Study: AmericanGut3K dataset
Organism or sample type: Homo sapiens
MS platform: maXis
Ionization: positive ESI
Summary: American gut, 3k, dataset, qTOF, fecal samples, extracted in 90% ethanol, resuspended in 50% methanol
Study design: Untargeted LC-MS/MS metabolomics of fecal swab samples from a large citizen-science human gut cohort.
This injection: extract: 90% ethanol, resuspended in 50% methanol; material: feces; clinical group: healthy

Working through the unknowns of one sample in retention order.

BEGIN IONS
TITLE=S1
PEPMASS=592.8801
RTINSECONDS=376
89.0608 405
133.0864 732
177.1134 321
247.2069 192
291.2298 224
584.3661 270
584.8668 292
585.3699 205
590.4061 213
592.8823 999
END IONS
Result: No confident formula. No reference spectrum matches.

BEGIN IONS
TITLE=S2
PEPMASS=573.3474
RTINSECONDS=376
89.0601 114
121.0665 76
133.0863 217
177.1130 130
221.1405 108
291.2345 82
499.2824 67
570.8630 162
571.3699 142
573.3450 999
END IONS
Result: By mass alone: 89.0601 C4H9O2+. Possible markers: 89.0601 (polyethylene glycol unit). No confident formula. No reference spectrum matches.

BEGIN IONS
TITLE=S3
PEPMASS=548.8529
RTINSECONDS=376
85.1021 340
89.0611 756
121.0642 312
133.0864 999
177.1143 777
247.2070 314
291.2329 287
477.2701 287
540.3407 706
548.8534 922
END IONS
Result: No confident formula. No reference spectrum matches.

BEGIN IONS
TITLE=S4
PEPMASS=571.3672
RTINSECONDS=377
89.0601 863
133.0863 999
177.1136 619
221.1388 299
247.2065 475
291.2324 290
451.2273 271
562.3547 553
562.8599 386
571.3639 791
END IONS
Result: Tentative composition C27H55O12+. This scan alone may not settle the call.
Peaks: 89.0601 C4H9O2+; 221.1388 C10H21O5+; 247.2065 C17H27O+; 291.2324 C19H31O2+; 571.3639 C27H55O12+ precursor

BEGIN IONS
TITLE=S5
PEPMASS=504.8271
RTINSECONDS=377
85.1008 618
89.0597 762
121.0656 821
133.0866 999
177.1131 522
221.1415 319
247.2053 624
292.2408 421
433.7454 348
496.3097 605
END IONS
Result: By mass alone: 89.0597 C4H9O2+, 85.1008 C6H13+. Possible markers: 89.0597 (polyethylene glycol unit). No confident formula. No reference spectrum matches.

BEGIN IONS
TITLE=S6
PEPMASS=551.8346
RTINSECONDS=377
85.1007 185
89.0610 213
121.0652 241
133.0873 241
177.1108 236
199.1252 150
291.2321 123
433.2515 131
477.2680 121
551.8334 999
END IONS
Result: By mass alone: 121.0652 C8H9O+, 85.1007 C6H13+. No confident formula. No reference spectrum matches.

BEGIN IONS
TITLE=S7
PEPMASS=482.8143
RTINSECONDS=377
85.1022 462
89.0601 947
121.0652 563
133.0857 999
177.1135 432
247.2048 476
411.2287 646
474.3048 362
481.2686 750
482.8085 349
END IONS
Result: By mass alone: 121.0652 C8H9O+, 89.0601 C4H9O2+. Possible markers: 89.0601 (polyethylene glycol unit). No confident formula. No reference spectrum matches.

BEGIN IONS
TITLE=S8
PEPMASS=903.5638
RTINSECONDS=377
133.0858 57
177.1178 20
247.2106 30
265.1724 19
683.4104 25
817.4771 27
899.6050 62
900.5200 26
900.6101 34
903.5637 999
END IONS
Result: Tentative composition C45H84NaO16+. This ion alone may not settle the call.

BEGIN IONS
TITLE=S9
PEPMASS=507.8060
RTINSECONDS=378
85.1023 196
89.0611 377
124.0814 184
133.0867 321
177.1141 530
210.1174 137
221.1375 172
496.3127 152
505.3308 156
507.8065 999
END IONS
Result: No confident formula. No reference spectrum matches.

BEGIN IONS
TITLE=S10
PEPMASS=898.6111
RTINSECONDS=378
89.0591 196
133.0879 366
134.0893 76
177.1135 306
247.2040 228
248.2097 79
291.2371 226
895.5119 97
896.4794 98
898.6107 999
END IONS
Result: Tentative composition C45H88NO16+. This scan alone may not settle the call.

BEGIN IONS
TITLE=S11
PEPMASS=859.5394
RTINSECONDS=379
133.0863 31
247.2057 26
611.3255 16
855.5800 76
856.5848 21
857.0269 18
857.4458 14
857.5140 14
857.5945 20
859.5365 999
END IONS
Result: Tentative composition C43H80NaO15+. This scan alone may not settle the call.

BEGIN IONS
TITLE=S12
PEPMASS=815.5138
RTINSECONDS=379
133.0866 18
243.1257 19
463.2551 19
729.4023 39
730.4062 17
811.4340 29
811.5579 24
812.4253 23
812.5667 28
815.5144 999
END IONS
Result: Tentative composition C41H76NaO14+. This ion alone may not settle the call.

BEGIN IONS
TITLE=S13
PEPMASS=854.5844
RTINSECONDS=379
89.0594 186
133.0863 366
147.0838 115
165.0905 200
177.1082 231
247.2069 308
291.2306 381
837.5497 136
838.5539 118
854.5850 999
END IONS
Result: Tentative composition C43H84NO15+. This scan alone may not settle the call.

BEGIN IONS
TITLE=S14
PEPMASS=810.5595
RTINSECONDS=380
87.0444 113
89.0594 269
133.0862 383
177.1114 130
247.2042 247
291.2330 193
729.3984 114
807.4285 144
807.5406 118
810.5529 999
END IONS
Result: C41H80NO14+; most likely C41H76O14 as [M+NH4]+. No structure assigned.
Peaks: 87.0444 C4H7O2+; 89.0594 C4H9O2+; 247.2042 C17H27O+; 291.2330 C19H31O2+; 810.5529 C41H80NO14+ precursor
Ranked candidates for C41H76O14 [M+NH4]+: CCCCCCCCCc1ccc(OCCOCCOCCOCCOCCOCCOCCOCCOCCOCCOCCOCCOCCO)cc1: 0.50; CCCCCCC(C)(C)c1ccc(OCCOCCOCCOCCOCCOCCOCCOCCOCCOCCOCCOCCOCCO)cc1: 0.03; not listed: 0.47

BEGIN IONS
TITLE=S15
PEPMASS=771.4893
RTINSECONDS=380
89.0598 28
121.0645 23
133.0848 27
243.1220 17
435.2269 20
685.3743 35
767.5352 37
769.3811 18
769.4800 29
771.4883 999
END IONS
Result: Tentative composition C39H72NaO13+. This scan alone may not settle the call.

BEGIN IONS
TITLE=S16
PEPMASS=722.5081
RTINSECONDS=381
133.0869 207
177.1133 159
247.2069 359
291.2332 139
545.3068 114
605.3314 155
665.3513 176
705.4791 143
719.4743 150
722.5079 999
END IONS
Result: Composition C37H72NO12+; not identified further. This scan alone may not settle the call.

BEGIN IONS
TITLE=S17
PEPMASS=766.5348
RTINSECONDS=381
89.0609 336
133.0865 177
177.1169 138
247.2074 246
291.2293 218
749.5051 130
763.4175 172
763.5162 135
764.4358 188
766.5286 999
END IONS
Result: Tentative composition C39H76NO13+. This scan alone may not settle the call.

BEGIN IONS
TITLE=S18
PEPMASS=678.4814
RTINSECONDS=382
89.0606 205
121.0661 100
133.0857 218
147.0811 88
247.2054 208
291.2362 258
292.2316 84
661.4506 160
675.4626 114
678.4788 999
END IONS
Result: Composition C35H68NO11+; not identified further. This scan alone may not settle the call.

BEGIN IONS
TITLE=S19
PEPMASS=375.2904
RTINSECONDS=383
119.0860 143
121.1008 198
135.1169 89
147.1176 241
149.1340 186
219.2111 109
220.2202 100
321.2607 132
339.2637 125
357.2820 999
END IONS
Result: Composition C24H39O3+; not identified further.

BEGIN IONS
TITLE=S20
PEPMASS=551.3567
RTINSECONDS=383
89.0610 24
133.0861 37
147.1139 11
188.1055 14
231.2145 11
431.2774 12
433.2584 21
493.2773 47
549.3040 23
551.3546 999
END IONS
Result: Tentative composition C29H52NaO8+. This ion alone may not settle the call.
Peaks: 493.2773 C25H42NaO8+ (C4H10 lost); 551.3546 C29H52NaO8+ precursor

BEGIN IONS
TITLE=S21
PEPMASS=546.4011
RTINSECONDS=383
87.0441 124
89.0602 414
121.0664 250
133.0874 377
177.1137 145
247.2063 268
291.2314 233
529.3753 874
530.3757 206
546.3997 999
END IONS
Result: Tentative composition C29H56NO8+.
Peaks: 87.0441 C4H7O2+; 247.2063 C17H27O+; 291.2314 C19H31O2+; 529.3753 C29H53O8+ (NH3 lost); 546.3997 C29H56NO8+ precursor

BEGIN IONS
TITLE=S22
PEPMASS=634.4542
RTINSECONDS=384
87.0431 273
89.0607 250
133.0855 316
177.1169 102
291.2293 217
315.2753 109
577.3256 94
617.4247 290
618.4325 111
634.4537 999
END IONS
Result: Tentative composition C33H64NO10+. This scan alone may not settle the call.

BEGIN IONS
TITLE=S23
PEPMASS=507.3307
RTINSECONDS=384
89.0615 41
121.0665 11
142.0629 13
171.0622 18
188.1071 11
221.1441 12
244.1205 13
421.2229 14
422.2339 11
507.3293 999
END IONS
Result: Tentative composition C27H48NaO7+. This scan alone may not settle the call.

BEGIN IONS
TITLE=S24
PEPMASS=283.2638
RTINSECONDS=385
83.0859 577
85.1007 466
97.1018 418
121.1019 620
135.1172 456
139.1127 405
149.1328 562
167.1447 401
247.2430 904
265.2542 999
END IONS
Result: Composition C18H35O2+; not identified further.
Peaks: 83.0859 C6H11+; 85.1007 C6H13+ (C12H22O2 lost); 97.1018 C7H13+ (C11H22O2 lost); 121.1019 C9H13+ (C9H22O2 lost); 135.1172 C10H15+ (C8H20O2 lost); 149.1328 C11H17+ (C7H18O2 lost); 247.2430 C18H31+ (2 H2O lost)

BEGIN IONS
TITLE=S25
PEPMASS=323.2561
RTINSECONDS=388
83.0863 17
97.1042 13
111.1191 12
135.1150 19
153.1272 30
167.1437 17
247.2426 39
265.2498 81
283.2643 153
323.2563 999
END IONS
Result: Tentative composition C18H36NaO3+.
Peaks: 83.0863 C6H11+; 153.1272 C10H17O+ (C8H19NaO2 lost); 167.1437 C11H19O+ (C7H17NaO2 lost); 247.2426 C18H31+ (H5NaO3 lost); 265.2498 C16H34NaO+ (C2H2O2 lost); 283.2643 C18H35O2+ (HNaO lost); 323.2563 C18H36NaO3+ precursor

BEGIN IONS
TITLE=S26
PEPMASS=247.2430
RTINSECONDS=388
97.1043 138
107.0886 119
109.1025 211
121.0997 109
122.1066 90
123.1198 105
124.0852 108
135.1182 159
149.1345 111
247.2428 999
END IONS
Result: Composition C18H31+; not identified further. This scan alone may not settle the call.

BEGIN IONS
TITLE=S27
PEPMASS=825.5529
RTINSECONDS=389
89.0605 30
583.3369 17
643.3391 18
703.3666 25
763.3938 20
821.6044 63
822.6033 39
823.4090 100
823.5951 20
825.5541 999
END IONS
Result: Tentative composition C40H82NaO15+. This ion alone may not settle the call.

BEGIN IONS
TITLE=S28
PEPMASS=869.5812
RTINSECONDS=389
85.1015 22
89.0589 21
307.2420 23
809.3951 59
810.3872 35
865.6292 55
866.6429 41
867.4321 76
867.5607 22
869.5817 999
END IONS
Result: Tentative composition C42H86NaO16+. This ion alone may not settle the call.

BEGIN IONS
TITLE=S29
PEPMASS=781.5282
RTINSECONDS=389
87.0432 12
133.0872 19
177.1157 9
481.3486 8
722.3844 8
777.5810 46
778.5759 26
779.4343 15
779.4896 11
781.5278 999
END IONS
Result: Tentative composition C38H78NaO14+. This ion alone may not settle the call.

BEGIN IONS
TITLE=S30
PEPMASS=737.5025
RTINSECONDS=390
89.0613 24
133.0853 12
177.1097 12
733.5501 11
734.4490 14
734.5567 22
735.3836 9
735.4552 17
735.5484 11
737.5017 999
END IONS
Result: Tentative composition C36H74NaO13+.
